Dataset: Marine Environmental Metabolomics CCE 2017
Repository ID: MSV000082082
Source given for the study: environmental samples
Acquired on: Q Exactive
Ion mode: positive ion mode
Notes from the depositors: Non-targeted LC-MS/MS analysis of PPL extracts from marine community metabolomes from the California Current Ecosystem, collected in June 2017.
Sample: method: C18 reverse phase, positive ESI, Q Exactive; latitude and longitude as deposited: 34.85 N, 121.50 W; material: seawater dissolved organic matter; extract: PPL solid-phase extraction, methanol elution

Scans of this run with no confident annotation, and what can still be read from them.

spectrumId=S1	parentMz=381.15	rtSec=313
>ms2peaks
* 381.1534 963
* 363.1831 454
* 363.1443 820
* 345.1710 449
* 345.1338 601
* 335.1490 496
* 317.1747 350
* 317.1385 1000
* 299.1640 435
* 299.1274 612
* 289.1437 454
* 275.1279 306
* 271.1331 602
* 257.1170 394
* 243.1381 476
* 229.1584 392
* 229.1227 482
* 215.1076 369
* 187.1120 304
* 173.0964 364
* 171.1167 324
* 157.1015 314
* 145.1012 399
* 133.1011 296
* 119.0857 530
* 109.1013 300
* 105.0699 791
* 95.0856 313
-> Low-mass fragments fit 171.1167 C13H15+, 119.0857 C9H11+, 109.1013 C8H13+, 105.0699 C8H9+, 95.0856 C7H11+.

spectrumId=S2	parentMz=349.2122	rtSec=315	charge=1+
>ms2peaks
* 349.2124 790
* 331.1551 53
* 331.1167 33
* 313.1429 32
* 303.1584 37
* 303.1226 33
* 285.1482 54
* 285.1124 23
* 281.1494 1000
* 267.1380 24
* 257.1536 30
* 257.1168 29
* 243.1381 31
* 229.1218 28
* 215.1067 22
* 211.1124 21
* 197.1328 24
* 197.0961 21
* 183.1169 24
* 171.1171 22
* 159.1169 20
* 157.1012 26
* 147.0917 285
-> Low-mass fragments fit 147.0917 C9H11N2+.

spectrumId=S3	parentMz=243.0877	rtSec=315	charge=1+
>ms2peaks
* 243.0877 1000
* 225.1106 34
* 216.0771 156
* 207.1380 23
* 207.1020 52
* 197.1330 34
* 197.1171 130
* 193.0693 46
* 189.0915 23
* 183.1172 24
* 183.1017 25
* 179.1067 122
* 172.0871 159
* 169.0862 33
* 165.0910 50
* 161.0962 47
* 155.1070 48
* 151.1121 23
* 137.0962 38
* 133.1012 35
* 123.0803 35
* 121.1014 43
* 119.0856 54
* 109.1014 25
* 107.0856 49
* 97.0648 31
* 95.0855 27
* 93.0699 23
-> Low-mass fragments fit 172.0871 C10H10N3+, 155.1070 C9H15O2+, 137.0962 C9H13O+, 123.0803 C8H11O+, 121.1014 C9H13+, 119.0856 C9H11+, 109.1014 C8H13+, 107.0856 C8H11+, 97.0648 C6H9O+, 95.0855 C7H11+, 93.0699 C7H9+.

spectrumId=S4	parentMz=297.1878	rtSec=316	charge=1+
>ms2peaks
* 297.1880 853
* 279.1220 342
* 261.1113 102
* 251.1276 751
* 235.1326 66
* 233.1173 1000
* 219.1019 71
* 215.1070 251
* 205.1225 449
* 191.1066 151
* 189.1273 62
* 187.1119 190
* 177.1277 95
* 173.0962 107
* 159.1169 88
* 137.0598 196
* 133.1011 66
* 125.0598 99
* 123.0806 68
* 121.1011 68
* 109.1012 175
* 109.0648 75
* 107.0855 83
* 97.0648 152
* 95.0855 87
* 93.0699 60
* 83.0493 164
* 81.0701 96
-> Low-mass fragments fit 125.0598 C7H9O2+, 123.0806 C8H11O+, 121.1011 C9H13+, 109.1012 C8H13+, 109.0648 C7H9O+, 107.0855 C8H11+, 97.0648 C6H9O+, 95.0855 C7H11+, 93.0699 C7H9+, 83.0493 C5H7O+, 81.0701 C6H9+.

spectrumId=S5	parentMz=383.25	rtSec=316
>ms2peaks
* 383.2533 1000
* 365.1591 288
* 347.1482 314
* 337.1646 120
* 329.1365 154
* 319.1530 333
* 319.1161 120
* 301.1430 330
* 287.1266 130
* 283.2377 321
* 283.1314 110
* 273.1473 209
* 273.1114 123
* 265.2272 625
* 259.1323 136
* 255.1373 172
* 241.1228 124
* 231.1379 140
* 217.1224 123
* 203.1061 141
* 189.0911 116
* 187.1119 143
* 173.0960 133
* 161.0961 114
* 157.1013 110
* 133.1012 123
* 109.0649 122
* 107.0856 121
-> Low-mass fragments fit 109.0649 C7H9O+, 107.0856 C8H11+.

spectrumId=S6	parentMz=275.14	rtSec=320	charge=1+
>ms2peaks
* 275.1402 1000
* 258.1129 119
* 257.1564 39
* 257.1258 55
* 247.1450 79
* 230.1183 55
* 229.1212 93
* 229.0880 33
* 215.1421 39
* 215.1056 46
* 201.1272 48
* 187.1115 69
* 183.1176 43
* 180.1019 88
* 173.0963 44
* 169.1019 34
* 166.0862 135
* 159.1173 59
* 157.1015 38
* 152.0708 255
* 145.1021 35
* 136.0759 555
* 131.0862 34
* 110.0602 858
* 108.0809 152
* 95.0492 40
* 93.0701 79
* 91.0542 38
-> Low-mass fragments fit 152.0708 C8H10NO2+, 136.0759 C8H10NO+, 110.0602 C6H8NO+, 108.0809 C7H10N+, 93.0701 C7H9+. Often a marker: 136.0759 (tyrosine immonium); isomers are possible.

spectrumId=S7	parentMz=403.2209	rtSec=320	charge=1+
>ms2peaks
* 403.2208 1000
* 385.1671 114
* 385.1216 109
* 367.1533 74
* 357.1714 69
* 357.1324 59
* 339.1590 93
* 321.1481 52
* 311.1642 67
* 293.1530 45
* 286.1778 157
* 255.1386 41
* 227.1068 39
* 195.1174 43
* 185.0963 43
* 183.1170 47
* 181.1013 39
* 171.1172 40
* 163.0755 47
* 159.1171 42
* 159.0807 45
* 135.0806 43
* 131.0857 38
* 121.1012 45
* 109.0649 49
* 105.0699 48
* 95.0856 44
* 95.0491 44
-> Low-mass fragments fit 171.1172 C13H15+, 135.0806 C9H11O+, 131.0857 C10H11+, 121.1012 C9H13+, 109.0649 C7H9O+, 105.0699 C8H9+, 95.0856 C7H11+, 95.0491 C6H7O+.

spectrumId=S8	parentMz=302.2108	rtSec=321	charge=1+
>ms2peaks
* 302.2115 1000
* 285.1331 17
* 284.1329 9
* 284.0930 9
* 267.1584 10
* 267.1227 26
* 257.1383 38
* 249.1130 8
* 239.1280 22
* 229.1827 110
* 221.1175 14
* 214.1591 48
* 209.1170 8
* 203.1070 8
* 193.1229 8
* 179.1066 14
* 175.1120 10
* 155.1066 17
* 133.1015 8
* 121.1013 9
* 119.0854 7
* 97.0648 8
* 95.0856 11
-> Low-mass fragments fit 155.1066 C9H15O2+, 121.1013 C9H13+, 119.0854 C9H11+, 97.0648 C6H9O+, 95.0856 C7H11+.
